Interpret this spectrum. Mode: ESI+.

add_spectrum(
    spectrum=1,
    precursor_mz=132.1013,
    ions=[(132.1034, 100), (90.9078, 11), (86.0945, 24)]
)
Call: Tentative composition C6H14NO2+. Confidence 0.85. Retention 5.9 min.

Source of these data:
Source: Staphylococcus saprophyticus
Acquired on: maXis
Run details: medium: Tryptic Soy Broth; extract: methanol; setting: healthy human skin isolate; material: bacterial culture supernatant extract
Project: Staphylococcus healthy skin isolates
Accession: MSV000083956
